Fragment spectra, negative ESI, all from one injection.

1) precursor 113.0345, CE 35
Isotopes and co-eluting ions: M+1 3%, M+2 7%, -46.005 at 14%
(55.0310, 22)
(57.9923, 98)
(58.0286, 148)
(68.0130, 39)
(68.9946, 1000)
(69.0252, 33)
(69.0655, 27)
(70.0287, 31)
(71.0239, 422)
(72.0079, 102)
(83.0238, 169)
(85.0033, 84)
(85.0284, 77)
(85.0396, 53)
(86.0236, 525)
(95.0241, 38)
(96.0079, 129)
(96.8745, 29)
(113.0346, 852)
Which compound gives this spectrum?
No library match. No formula scored well. Losses from the precursor: NH3 to 96.0079, HCN to 86.0236, CH2O to 83.0238, C2H2O to 71.0239. Small ions: 96.0079 C4H2NO2-, 86.0236 C3H4NO2-, 85.0396 C3H5N2O-, 85.0284 C4H5O2-, 83.0238 C3H3N2O-, 72.0079 C2H2NO2-, 71.0239 C2H3N2O-, 58.0286 C2H4NO-. Retention time: 1463 s.

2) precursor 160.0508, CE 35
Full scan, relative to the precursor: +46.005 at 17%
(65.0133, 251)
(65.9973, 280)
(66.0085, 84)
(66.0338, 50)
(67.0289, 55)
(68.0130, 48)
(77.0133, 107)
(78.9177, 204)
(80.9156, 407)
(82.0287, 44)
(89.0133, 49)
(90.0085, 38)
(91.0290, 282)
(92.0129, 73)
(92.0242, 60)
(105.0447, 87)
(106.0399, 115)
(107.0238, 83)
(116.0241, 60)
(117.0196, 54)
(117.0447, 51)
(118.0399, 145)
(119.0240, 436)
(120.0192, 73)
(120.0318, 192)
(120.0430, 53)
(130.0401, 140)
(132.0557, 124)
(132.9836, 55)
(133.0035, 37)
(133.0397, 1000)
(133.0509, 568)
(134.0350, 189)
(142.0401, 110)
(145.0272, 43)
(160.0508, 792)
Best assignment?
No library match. No formula scored well. Losses from the precursor: CH2O to 130.0401, C2H2O to 118.0399. Small ions: 132.0557 C7H6N3-, 130.0401 C7H4N3-, 118.0399 C6H4N3-, 117.0447 C7H5N2-, 106.0399 C5H4N3-, 105.0447 C6H5N2-, 92.0242 C4H2N3-, 91.0290 C5H3N2-, 67.0289 C3H3N2-, 66.0338 C4H4N-. Retention time: 1463 s.

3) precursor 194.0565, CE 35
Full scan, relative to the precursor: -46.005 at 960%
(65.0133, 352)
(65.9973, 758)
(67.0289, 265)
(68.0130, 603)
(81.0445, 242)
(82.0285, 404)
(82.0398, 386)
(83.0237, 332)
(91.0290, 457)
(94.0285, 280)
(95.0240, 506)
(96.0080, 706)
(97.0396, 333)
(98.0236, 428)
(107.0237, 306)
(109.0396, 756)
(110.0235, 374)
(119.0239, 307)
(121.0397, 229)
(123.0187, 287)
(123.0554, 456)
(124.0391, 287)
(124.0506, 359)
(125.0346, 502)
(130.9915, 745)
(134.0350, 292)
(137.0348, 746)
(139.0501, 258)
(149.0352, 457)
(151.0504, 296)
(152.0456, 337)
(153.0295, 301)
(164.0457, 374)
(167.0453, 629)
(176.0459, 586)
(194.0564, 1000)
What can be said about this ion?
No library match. Formula candidates: C8H8N3O3-, score 0.69. Under C8H8N3O3-: peaks explained: 167.0453 C7H7N2O3-, 164.0457 C7H6N3O2-, 153.0295 C6H5N2O3-, 152.0456 C6H6N3O2-, 151.0504 C7H7N2O2-, 139.0501 C6H7N2O2-, 137.0348 C6H5N2O2-, 134.0350 C6H4N3O-, 125.0346 C5H5N2O2-, 124.0506 C5H6N3O-, 124.0391 C6H6NO2-, 123.0554 C6H7N2O-, 123.0187 C5H3N2O2-, 121.0397 C6H5N2O-, 110.0235 C5H4NO2-, 109.0396 C5H5N2O-, 107.0237 C5H3N2O-, 98.0236 C4H4NO2-, 97.0396 C4H5N2O-, 96.0080 C4H2NO2-, 95.0240 C4H3N2O-, 94.0285 C5H4NO-, 91.0290 C5H3N2-, 83.0237 C3H3N2O-, 82.0398 C3H4N3-, 82.0285 C4H4NO-, 81.0445 C4H5N2-, 68.0130 C3H2NO-, 67.0289 C3H3N2-, 65.9973 C3NO-, 65.0133 C3HN2-. Losses from the precursor: C2H4O2 to 134.0350, C2H5NO2 to 119.0239, C5H7NO3 to 65.0133. Retention time: 1464 s.

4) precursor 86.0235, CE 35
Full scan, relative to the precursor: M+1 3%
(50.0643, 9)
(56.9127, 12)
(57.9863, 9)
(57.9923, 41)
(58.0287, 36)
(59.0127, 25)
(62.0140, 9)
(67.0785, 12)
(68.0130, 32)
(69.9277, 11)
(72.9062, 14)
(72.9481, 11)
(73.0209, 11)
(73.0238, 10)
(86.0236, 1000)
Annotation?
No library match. No formula scored well. Losses from the precursor: H2O to 68.0130, HCN to 59.0127, CO to 58.0287, C2H4 to 57.9923. Small ions: 68.0130 C3H2NO-, 59.0127 C2H3O2-, 58.0287 C2H4NO-. Retention time: 1465 s.

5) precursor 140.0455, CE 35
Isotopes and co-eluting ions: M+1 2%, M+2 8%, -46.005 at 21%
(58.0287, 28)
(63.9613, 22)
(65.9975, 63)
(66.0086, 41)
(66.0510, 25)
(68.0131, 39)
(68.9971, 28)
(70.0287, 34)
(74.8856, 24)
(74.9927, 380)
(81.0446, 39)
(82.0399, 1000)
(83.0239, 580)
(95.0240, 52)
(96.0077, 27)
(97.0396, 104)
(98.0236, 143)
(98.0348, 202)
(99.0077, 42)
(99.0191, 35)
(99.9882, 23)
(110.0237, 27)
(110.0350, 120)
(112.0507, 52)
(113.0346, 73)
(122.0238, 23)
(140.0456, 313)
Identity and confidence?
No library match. No formula scored well. Losses from the precursor: C2H2O to 98.0348, HNCO to 97.0396. Small ions: 113.0346 C4H5N2O2-, 112.0507 C4H6N3O-, 110.0350 C4H4N3O-, 98.0348 C3H4N3O-, 98.0236 C4H4NO2-, 97.0396 C4H5N2O-, 95.0240 C4H3N2O-, 83.0239 C3H3N2O-, 82.0399 C3H4N3-. Retention time: 1466 s.

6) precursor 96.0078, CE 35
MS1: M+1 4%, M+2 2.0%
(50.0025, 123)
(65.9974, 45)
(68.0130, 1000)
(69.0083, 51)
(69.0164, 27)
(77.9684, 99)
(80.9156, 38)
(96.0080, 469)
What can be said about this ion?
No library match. No formula scored well. Losses from the precursor: CO to 68.0130, CH2O2 to 50.0025. Small ions: 68.0130 C3H2NO-. Retention time: 1466 s.

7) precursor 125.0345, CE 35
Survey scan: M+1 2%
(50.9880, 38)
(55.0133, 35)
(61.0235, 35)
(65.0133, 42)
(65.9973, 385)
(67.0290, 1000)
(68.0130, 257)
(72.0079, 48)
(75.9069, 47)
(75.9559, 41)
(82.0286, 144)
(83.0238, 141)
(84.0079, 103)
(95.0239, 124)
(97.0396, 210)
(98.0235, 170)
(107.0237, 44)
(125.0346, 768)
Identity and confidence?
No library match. No formula scored well. Losses from the precursor: HCN to 98.0235, CO to 97.0396, C2H2O to 83.0238, HNCO to 82.0286. Small ions: 98.0235 C4H4NO2-, 97.0396 C4H5N2O-, 95.0239 C4H3N2O-, 84.0079 C3H2NO2-, 83.0238 C3H3N2O-, 82.0286 C4H4NO-, 68.0130 C3H2NO-, 67.0290 C3H3N2-. Retention time: 1467 s.

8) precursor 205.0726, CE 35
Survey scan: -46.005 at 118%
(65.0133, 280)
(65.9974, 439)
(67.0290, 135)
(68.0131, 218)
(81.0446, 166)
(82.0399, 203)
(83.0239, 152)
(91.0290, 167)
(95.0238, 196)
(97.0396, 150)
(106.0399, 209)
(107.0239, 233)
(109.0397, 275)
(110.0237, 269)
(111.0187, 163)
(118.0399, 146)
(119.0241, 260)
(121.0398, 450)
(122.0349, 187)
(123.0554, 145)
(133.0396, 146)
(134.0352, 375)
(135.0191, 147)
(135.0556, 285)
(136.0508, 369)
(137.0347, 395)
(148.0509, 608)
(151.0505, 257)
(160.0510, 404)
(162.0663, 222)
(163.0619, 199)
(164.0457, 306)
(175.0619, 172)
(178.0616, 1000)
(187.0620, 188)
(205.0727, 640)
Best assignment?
Tentative composition C9H9N4O2-. May be an in-source fragment. (p = 0.58). Retention time: 1469 s.
Peaks:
- m/z 205.0727 C9H9N4O2- precursor
- m/z 164.0457 C7H6N3O2- loss of C2H3N
- m/z 162.0663 C8H8N3O- loss of HNCO
- m/z 151.0505 C7H7N2O2- loss of C2H2N2
- m/z 148.0509 C7H6N3O- loss of C2H3NO
- m/z 137.0347 C6H5N2O2- loss of C3H4N2
- m/z 136.0508 C6H6N3O- loss of C3H3NO
- m/z 135.0556 C7H7N2O- loss of C2H2N2O
- m/z 134.0352 C6H4N3O- loss of C3H5NO
- m/z 133.0396 C7H5N2O- loss of C2H4N2O
- m/z 123.0554 C6H7N2O- loss of C3H2N2O
- m/z 122.0349 C5H4N3O- loss of C4H5NO
- m/z 121.0398 C6H5N2O- loss of C3H4N2O
- m/z 118.0399 C6H4N3- loss of C3H5NO2
- m/z 111.0187 C4H3N2O2- loss of C5H6N2
- m/z 110.0237 C5H4NO2- loss of C4H5N3
- m/z 109.0397 C5H5N2O- loss of C4H4N2O
- m/z 107.0239 C5H3N2O- loss of C4H6N2O
- m/z 106.0399 C5H4N3- loss of C4H5NO2
- m/z 97.0396 C4H5N2O-
- m/z 95.0238 C4H3N2O-
- m/z 91.0290 C5H3N2-
- m/z 83.0239 C3H3N2O-
- m/z 82.0399 C3H4N3-
- m/z 81.0446 C4H5N2-
- m/z 68.0131 C3H2NO-
- m/z 67.0290 C3H3N2-
- m/z 65.9974 C3NO-
- m/z 65.0133 C3HN2-

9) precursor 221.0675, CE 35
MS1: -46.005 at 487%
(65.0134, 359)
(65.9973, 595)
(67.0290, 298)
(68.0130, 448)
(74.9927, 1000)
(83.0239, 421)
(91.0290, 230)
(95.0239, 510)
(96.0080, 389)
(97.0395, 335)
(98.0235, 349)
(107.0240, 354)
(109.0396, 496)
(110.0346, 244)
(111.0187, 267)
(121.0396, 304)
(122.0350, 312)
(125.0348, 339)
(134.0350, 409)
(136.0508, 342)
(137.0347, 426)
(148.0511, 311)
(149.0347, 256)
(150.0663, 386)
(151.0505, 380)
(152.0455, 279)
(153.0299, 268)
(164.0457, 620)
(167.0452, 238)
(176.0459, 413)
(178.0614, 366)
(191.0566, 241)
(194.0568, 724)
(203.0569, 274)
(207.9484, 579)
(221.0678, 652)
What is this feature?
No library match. No formula scored well. Small ions: 125.0348 C5H5N2O2-, 122.0350 C5H4N3O-, 111.0187 C4H3N2O2-, 110.0346 C4H4N3O-, 109.0396 C5H5N2O-, 98.0235 C4H4NO2-, 97.0395 C4H5N2O-, 96.0080 C4H2NO2-, 95.0239 C4H3N2O-, 91.0290 C5H3N2-, 83.0239 C3H3N2O-, 68.0130 C3H2NO-, 67.0290 C3H3N2-. Retention time: 1469 s.

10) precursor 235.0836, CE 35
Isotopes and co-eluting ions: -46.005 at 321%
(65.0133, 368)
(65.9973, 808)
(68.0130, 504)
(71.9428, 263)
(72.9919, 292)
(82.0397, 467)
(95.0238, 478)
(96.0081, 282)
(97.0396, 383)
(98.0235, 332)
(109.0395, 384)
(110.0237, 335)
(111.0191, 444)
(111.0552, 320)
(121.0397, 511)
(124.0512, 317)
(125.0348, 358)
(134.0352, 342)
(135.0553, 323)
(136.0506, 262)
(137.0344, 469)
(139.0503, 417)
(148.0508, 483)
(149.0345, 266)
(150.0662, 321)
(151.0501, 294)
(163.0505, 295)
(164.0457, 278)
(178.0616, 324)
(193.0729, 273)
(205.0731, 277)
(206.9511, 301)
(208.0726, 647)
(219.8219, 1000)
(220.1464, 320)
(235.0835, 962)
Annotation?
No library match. No formula scored well. Small ions: 139.0503 C6H7N2O2-, 125.0348 C5H5N2O2-, 111.0552 C5H7N2O-, 111.0191 C4H3N2O2-, 110.0237 C5H4NO2-, 109.0395 C5H5N2O-, 98.0235 C4H4NO2-, 97.0396 C4H5N2O-, 96.0081 C4H2NO2-, 95.0238 C4H3N2O-, 82.0397 C3H4N3-, 72.9919 C2HO3-, 68.0130 C3H2NO-. Retention time: 1469 s.

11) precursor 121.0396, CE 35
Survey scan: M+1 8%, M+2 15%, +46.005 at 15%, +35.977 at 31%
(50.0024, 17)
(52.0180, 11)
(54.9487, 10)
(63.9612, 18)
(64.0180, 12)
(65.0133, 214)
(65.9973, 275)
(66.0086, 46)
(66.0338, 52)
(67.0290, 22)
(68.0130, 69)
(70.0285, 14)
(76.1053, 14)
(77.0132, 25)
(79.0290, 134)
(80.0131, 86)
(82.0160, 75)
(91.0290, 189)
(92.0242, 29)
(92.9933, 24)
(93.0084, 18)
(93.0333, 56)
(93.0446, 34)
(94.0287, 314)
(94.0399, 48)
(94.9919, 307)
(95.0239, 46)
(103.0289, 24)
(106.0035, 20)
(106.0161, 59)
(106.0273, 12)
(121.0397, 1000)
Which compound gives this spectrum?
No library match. No formula scored well. Losses from the precursor: HCN to 94.0287, CO to 93.0446, CH2O to 91.0290, C2H2O to 79.0290. Small ions: 95.0239 C4H3N2O-, 94.0287 C5H4NO-, 93.0446 C5H5N2-, 93.0333 C6H5O-, 92.0242 C4H2N3-, 91.0290 C5H3N2-, 80.0131 C4H2NO-, 79.0290 C4H3N2-, 68.0130 C3H2NO-, 67.0290 C3H3N2-, 66.0338 C4H4N-. Commonly read as 93.0333 (phenolate), though other structures fit. Retention time: 1470 s.

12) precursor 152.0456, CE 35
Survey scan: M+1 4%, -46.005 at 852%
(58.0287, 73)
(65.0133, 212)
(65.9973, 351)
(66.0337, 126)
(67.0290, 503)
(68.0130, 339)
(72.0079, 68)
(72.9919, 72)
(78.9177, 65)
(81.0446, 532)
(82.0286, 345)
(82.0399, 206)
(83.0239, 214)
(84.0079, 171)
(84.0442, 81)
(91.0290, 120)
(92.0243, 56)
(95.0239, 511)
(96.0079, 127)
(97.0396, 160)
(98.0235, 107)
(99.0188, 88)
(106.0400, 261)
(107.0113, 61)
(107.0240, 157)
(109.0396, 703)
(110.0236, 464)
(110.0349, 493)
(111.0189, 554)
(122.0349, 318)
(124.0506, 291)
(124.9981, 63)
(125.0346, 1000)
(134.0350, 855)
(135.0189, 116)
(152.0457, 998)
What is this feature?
Tentative composition C6H6N3O2-. (p = 0.77). Retention time: 1470 s.
Peaks:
- m/z 152.0457 C6H6N3O2- precursor
- m/z 134.0350 C6H4N3O- loss of H2O
- m/z 125.0346 C5H5N2O2- loss of HCN
- m/z 124.0506 C5H6N3O- loss of CO
- m/z 122.0349 C5H4N3O- loss of CH2O
- m/z 111.0189 C4H3N2O2- loss of C2H3N
- m/z 110.0349 C4H4N3O- loss of C2H2O
- m/z 110.0236 C5H4NO2- loss of CH2N2
- m/z 109.0396 C5H5N2O- loss of HNCO
- m/z 107.0240 C5H3N2O- loss of CH3NO
- m/z 106.0400 C5H4N3- loss of CH2O2
- m/z 99.0188 C3H3N2O2- loss of C3H3N
- m/z 98.0235 C4H4NO2- loss of C2H2N2
- m/z 97.0396 C4H5N2O- loss of C2HNO
- m/z 96.0079 C4H2NO2- loss of C2H4N2
- m/z 95.0239 C4H3N2O- loss of C2H3NO
- m/z 92.0243 C4H2N3- loss of C2H4O2
- m/z 91.0290 C5H3N2- loss of CH3NO2
- m/z 84.0442 C4H6NO- loss of C2N2O
- m/z 84.0079 C3H2NO2- loss of C3H4N2
- m/z 83.0239 C3H3N2O- loss of C3H3NO
- m/z 82.0399 C3H4N3- loss of C3H2O2
- m/z 82.0286 C4H4NO- loss of C2H2N2O
- m/z 81.0446 C4H5N2- loss of C2HNO2
- m/z 72.0079 C2H2NO2- loss of C4H4N2
- m/z 68.0130 C3H2NO- loss of C3H4N2O
- m/z 67.0290 C3H3N2- loss of C3H3NO2
- m/z 66.0337 C4H4N- loss of C2H2N2O2
- m/z 65.9973 C3NO- loss of C3H6N2O
- m/z 65.0133 C3HN2- loss of C3H5NO2
- m/z 58.0287 C2H4NO- loss of C4H2N2O

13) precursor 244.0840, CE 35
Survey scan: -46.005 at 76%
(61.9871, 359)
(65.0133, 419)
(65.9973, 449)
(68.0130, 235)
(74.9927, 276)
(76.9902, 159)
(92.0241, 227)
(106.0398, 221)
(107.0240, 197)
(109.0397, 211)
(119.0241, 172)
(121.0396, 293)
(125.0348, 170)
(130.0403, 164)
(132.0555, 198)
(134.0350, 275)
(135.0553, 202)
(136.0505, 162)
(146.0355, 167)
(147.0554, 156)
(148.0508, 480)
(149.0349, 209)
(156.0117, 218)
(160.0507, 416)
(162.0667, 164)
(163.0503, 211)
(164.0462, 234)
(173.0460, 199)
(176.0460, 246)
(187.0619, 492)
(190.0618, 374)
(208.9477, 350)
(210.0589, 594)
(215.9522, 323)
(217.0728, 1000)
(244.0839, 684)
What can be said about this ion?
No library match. No formula scored well. Small ions: 132.0555 C7H6N3-, 125.0348 C5H5N2O2-, 109.0397 C5H5N2O-, 106.0398 C5H4N3-, 92.0241 C4H2N3-, 68.0130 C3H2NO-. Retention time: 1471 s.

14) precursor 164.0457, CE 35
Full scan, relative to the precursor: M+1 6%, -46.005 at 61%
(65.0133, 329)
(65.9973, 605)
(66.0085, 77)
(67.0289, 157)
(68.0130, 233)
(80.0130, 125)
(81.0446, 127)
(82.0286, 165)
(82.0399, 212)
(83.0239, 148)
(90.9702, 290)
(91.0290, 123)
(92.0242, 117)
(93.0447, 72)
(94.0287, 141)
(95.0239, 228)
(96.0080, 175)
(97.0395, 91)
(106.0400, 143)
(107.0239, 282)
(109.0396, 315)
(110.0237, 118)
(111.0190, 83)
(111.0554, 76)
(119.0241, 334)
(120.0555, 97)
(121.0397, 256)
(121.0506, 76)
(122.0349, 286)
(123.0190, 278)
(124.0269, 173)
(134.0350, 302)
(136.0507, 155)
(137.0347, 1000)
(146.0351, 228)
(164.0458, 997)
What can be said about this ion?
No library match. No formula scored well. Losses from the precursor: C2H2O to 122.0349, HNCO to 121.0397, CH3NO to 119.0241. Small ions: 123.0190 C5H3N2O2-, 122.0349 C5H4N3O-, 120.0555 C6H6N3-, 111.0190 C4H3N2O2-, 110.0237 C5H4NO2-, 109.0396 C5H5N2O-, 106.0400 C5H4N3-, 97.0395 C4H5N2O-, 96.0080 C4H2NO2-, 95.0239 C4H3N2O-, 94.0287 C5H4NO-, 93.0447 C5H5N2-, 92.0242 C4H2N3-, 91.0290 C5H3N2-, 83.0239 C3H3N2O-, 82.0399 C3H4N3-, 82.0286 C4H4NO-, 81.0446 C4H5N2-, 80.0130 C4H2NO-, 68.0130 C3H2NO-, 67.0289 C3H3N2-. Retention time: 1472 s.

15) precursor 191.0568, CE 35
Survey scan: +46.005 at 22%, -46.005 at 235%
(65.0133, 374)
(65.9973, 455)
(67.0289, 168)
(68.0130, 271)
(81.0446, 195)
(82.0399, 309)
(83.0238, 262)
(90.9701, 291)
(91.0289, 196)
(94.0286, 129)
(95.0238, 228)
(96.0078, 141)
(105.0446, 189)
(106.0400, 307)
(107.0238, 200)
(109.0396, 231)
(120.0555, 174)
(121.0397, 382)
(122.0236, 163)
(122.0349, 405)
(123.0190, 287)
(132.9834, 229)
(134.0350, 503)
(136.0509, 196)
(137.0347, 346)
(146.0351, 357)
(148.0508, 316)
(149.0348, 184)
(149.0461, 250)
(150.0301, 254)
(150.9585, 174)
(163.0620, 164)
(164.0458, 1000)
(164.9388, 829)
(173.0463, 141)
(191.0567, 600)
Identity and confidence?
Tentative composition C7H11O6-. This scan alone may not settle the call. Retention time: 1472 s.

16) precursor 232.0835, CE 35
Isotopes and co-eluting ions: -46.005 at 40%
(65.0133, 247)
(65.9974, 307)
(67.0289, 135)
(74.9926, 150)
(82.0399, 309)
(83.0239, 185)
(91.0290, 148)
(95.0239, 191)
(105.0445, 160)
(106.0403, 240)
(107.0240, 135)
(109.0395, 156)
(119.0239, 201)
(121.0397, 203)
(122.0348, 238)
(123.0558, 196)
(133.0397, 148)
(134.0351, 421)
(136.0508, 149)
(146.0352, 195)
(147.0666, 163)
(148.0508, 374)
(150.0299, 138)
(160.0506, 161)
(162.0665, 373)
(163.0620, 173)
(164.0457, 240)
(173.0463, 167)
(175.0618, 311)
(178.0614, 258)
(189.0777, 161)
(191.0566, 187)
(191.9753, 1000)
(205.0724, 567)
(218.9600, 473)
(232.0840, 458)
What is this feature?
Tentative composition C10H10N5O2-. This scan alone may not settle the call. (p = 0.75). Retention time: 1472 s.
Peaks:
- m/z 232.0840 C10H10N5O2- precursor
- m/z 164.0457 C7H6N3O2- loss of C3H4N2
- m/z 160.0506 C8H6N3O- loss of C2H4N2O
- m/z 150.0299 C6H4N3O2- loss of C4H6N2
- m/z 148.0508 C7H6N3O- loss of C3H4N2O
- m/z 147.0666 C7H7N4- loss of C3H3NO2
- m/z 146.0352 C7H4N3O- loss of C3H6N2O
- m/z 136.0508 C6H6N3O- loss of C4H4N2O
- m/z 134.0351 C6H4N3O- loss of C4H6N2O
- m/z 133.0397 C7H5N2O- loss of C3H5N3O
- m/z 123.0558 C6H7N2O-
- m/z 122.0348 C5H4N3O-
- m/z 121.0397 C6H5N2O-
- m/z 109.0395 C5H5N2O-
- m/z 107.0240 C5H3N2O-
- m/z 106.0403 C5H4N3-
- m/z 105.0445 C6H5N2-
- m/z 95.0239 C4H3N2O-
- m/z 91.0290 C5H3N2-
- m/z 83.0239 C3H3N2O-
- m/z 82.0399 C3H4N3-
- m/z 67.0289 C3H3N2-
- m/z 65.9974 C3NO-
- m/z 65.0133 C3HN2-

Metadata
Mass spectrometer: Q Exactive
Material: standard mix of compounds in water
Run type: standard
Method: HILIC negative mode DDA
Sample metadata: sample source: Standards; chromatography: HILIC; SeQuant ZIC- pHILIC (150 x 2.1mm,5um)
Study: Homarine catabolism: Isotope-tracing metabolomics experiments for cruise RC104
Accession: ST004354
